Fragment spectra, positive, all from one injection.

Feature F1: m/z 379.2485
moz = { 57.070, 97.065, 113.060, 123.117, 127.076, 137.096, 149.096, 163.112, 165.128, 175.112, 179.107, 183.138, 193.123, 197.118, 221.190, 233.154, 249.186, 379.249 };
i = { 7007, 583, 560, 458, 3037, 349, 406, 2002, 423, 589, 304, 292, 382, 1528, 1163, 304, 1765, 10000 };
ion = ["C4H9+", "C6H9O+", "C6H9O2+", "C9H15+", "C7H11O2+", "C9H13O+", "C10H13O+", "C11H15O+", "C11H17O+", "C12H15O+", "C11H15O2+", "C11H19O2+", "C12H17O2+", "C11H17O3+", "C15H25O+", "C15H21O2+", "C16H25O2+", "C22H35O5+ precursor"]
Result: Ion C22H35O5+, likely [M+H]+ of C22H34O5; structure open. RT = 4.4 min

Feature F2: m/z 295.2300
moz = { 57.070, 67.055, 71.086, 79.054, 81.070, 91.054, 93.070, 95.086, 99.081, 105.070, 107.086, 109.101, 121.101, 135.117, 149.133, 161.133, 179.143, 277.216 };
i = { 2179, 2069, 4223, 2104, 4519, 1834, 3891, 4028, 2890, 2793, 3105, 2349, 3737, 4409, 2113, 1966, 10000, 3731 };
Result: By mass alone: 95.086 C7H11+, 93.070 C7H9+, 91.054 C7H7+, 81.070 C6H9+, 79.054 C6H7+, 71.086 C5H11+, 67.055 C5H7+, 57.070 C4H9+. No formula scored well. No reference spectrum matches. RT = 4.5 min

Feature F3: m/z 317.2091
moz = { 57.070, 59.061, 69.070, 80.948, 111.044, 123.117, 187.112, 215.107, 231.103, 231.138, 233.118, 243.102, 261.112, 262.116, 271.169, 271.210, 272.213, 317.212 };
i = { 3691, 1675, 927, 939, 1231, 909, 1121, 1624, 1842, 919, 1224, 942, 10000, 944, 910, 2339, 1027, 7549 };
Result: By mass alone: 123.117 C9H15+, 69.070 C5H9+, 59.061 C2H7N2+, 57.070 C4H9+. No formula scored well. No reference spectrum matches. RT = 4.5 min

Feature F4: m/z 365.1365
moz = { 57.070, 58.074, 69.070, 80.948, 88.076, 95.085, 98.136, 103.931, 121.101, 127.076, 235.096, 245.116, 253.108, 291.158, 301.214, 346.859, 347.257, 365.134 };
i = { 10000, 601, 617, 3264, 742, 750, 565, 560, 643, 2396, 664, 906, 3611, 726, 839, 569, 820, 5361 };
ion = ["C4H9+", "", "C5H9+", "", "", "C7H11+", "", "", "C9H13+", "C7H11O2+", "C13H15O4+", "", "C13H17O5+", "", "", "", "", "C20H22NaO5+ precursor"]
Result: Ion formula probably C20H22NaO5+. A better scan would help confirm this. RT = 4.4 min

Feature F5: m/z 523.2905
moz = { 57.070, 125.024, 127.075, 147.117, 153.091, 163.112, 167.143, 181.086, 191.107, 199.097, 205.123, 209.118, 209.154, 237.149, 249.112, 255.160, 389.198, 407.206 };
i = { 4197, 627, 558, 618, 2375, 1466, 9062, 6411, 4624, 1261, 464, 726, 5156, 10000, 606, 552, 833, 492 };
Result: Tentative formulas, best first: C28H43O9+ 0.78. Under C28H43O9+: fragment formulas: 407.206 C22H31O7+, 389.198 C22H29O6+, 255.160 C14H23O4+, 249.112 C14H17O4+, 237.149 C14H21O3+, 209.154 C13H21O2+, 209.118 C12H17O3+, 205.123 C13H17O2+, 199.097 C10H15O4+, 191.107 C12H15O2+, 181.086 C10H13O3+, 167.143 C11H19O+, 163.112 C11H15O+, 153.091 C9H13O2+, 147.117 C11H15+, 127.075 C7H11O2+, 125.024 C6H5O3+, 57.070 C4H9+. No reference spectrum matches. RT = 4.5 min

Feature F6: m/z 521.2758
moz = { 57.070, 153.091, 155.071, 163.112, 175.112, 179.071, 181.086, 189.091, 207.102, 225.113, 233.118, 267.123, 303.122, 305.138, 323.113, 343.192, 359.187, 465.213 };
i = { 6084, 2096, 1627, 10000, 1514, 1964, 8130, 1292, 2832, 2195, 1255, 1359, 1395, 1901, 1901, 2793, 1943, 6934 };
ion = ["C4H9+", "C9H13O2+", "C8H11O3+", "C11H15O+", "C12H15O+", "C10H11O3+", "C10H13O3+", "C12H13O2+", "C12H15O3+", "C12H17O4+", "C14H17O3+", "C14H19O5+", "C17H19O5+", "C17H21O5+", "C16H19O7+", "C21H27O4+", "C21H27O5+", "C24H33O9+ (loss of C4H8)"]
Result: Ion formula probably C28H41O9+. RT = 4.4 min

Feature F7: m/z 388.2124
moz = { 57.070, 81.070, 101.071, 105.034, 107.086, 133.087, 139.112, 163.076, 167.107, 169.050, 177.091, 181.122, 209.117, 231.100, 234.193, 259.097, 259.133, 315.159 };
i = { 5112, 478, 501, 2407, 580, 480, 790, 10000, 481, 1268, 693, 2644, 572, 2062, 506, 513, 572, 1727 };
ion = ["C4H9+", "C6H9+", "", "C7H5O+", "C8H11+", "", "C9H15O+", "C10H11O2+", "C10H15O2+", "C8H9O4+", "C11H13O2+", "C11H17O2+", "C12H17O3+", "", "", "C15H15O4+", "C16H19O3+", "C19H23O4+ (loss of C3H7NO)"]
Result: Ion formula probably C22H30NO5+. RT = 4.5 min

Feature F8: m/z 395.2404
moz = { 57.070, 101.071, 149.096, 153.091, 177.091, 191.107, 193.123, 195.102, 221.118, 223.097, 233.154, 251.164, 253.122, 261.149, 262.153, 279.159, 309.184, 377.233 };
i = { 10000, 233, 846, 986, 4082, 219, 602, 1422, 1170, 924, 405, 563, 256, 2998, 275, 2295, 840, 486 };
ion = ["C4H9+", "", "C10H13O+", "C9H13O2+", "C11H13O2+", "", "C12H17O2+", "C11H15O3+", "", "", "", "C15H23O3+", "", "", "", "", "", ""]
Result: Ion formula probably C20H36NaO6+. Another ion of the same compound would help confirm this. RT = 4.4 min

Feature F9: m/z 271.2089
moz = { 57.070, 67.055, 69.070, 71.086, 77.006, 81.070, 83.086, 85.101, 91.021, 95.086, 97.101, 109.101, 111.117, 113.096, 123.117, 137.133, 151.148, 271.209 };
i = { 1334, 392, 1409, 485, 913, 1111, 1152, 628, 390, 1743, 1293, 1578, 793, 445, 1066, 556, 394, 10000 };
ion = ["C4H9+", "C5H7+", "C5H9+", "C5H11+", "C2H5OS+", "C6H9+", "C6H11+", "C6H13+", "C3H7OS+", "C7H11+", "C7H13+", "C8H13+", "C8H15+", "C7H13O+", "C9H15+", "C10H17+", "C11H19+", "C16H31OS+ precursor"]
Result: Ion C16H31OS+, likely [M+H]+ of C16H30OS; structure open. A better scan would help confirm this. RT = 4.4 min

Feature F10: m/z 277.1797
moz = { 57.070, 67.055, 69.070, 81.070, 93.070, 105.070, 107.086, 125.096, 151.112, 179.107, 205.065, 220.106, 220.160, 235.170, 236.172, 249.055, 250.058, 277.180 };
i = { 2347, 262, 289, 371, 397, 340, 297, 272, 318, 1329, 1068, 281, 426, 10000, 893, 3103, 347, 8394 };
ion = ["C4H9+", "", "", "", "", "", "", "", "", "C11H15O2+ (loss of C6H10O)", "", "", "", "C15H23O2+ (loss of C2H2O)", "", "", "", "C17H25O3+ precursor"]
Result: Ion C17H25O3+, likely [M+H]+ of C17H24O3; structure open. RT = 4.5 min.
Possible structures for C17H24O3 [M+H]+ (probability): (2,6-ditert-butyl-4-formylphenyl) acetate, CC(=O)Oc1c(C(C)(C)C)cc(C=O)cc1C(C)(C)C 37% | (3,6-ditert-butyl-2-formylphenyl) acetate, CC(=O)Oc1c(C(C)(C)C)ccc(C(C)(C)C)c1C=O 5% | (2,4-ditert-butyl-6-formylphenyl) acetate, CC(=O)Oc1c(C=O)cc(C(C)(C)C)cc1C(C)(C)C 4% | other 54%

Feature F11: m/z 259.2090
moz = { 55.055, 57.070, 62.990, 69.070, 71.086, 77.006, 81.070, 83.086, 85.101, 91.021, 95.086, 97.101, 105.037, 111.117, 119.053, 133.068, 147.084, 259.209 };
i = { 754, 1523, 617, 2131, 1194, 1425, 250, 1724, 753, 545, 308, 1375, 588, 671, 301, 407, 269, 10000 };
ion = ["C4H7+", "C4H9+", "CH3OS+", "C5H9+", "C5H11+", "C2H5OS+", "C6H9+", "C6H11+", "C6H13+", "C3H7OS+", "C7H11+", "C7H13+", "C4H9OS+", "C8H15+", "C5H11OS+", "C6H13OS+", "C7H15OS+", "C15H31OS+ precursor"]
Result: Ion formula probably C15H31OS+. RT = 4.5 min.
Possible structures for C15H30OS [M+H]+ (probability): 1-sulfinylpentadecane, CCCCCCCCCCCCCCC=S=O 10% | other 90%

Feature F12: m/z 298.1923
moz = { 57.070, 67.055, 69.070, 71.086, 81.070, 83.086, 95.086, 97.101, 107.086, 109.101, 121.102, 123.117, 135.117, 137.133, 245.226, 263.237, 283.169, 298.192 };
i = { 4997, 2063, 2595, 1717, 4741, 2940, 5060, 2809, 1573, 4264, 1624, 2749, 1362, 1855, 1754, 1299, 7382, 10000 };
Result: By mass alone: 137.133 C10H17+, 135.117 C10H15+, 123.117 C9H15+, 121.102 C9H13+, 109.101 C8H13+, 107.086 C8H11+, 97.101 C7H13+, 95.086 C7H11+, 83.086 C6H11+, 81.070 C6H9+, 71.086 C5H11+, 69.070 C5H9+, 67.055 C5H7+, 57.070 C4H9+. Tentative formulas, best first: C18H24N3O+ 0.18. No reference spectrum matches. RT = 4.6 min

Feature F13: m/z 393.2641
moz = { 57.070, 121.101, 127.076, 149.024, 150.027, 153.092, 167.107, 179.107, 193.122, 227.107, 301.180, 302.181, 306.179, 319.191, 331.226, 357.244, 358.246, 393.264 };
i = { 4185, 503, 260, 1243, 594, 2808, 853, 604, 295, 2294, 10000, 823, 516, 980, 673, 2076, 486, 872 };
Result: Ion formula probably C23H37O5+. Much of the strong signal is not assigned to this ion. RT = 4.5 min

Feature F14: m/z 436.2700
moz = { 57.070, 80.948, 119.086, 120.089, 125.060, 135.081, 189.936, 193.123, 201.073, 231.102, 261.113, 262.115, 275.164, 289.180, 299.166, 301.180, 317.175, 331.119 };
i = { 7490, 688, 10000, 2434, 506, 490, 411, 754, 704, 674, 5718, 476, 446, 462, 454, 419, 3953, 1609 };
ion = ["C4H9+", "", "C9H11+", "", "C7H9O2+", "C9H11O+", "", "C12H17O2+", "", "C14H15O3+", "C15H17O4+", "", "C17H23O3+", "C18H25O3+", "", "C19H25O3+", "C19H25O4+", ""]
Result: Ion C24H38NO6+, likely [M+NH4]+ of C24H34O6; structure open. A better scan would help confirm this. RT = 4.5 min

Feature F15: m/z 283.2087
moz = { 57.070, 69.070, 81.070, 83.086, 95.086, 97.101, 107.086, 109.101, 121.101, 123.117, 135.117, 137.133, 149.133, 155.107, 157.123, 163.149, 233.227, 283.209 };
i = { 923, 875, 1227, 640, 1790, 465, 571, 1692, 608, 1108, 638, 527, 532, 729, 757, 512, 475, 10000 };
ion = ["C4H9+", "C5H9+", "C6H9+", "C6H11+", "C7H11+", "C7H13+", "C8H11+", "C8H13+", "C9H13+", "C9H15+", "C10H15+", "C10H17+", "C11H17+", "", "", "C12H19+", "C17H29+ (loss of H2OS)", "C17H31OS+ precursor"]
Result: Ion formula probably C17H31OS+. RT = 4.5 min

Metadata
Source given for the study: environmental samples
Acquired on: Q Exactive
Preparation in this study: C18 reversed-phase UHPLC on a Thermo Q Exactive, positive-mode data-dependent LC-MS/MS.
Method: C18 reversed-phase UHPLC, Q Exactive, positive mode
Data set: EMP 500 Metabolomics
